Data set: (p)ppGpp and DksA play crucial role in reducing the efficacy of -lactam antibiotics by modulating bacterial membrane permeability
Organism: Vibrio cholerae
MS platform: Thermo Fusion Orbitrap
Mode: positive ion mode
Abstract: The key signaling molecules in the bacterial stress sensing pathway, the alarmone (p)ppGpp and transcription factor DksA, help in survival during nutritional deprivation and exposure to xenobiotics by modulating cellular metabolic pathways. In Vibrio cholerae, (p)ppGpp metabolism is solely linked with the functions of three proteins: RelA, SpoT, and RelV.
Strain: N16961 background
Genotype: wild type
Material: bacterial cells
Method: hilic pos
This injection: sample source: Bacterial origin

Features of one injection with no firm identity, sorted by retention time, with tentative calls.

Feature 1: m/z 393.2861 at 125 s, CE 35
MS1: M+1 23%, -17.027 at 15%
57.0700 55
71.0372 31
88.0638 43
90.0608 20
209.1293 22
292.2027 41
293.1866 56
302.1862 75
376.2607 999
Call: [M+NH4]+ of C21H33N3O3; best candidate, uncertain: CC(C)(C)C(=O)Nc1cc(NC(=O)C(C)(C)C)cc(NC(=O)C(C)(C)C)c1.
Ranked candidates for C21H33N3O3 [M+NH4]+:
- CC(C)(C)C(=O)Nc1cc(NC(=O)C(C)(C)C)cc(NC(=O)C(C)(C)C)c1 (0.64)
- N-[3,5-bis(2-methylbutanoylamino)phenyl]-2-methylbutanamide, CCC(C)C(=O)Nc1cc(NC(=O)C(C)CC)cc(NC(=O)C(C)CC)c1 (0.05)
- not listed (0.31)
Assigned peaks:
- 376.2607 = C21H34N3O3+ (loss of NH3)
- 293.1866 = C16H25N2O3+ (loss of C5H12N2)
- 292.2027 = C16H26N3O2+ (loss of C5H11NO)
- 57.0700 = C4H9+

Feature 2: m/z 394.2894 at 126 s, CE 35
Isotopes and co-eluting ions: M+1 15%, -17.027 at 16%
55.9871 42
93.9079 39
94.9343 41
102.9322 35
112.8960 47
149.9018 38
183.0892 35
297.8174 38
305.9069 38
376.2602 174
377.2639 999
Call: Ion formula probably C21H37N4O3+. The selected precursor is its M+1 isotope peak.

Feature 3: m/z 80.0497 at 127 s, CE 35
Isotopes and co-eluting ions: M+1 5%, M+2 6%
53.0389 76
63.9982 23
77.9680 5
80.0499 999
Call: Ion formula probably C5H6N+. Possibly formed in the source.
Assigned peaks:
- 80.0499 = C5H6N+ precursor
- 53.0389 = C4H5+ (loss of HCN)
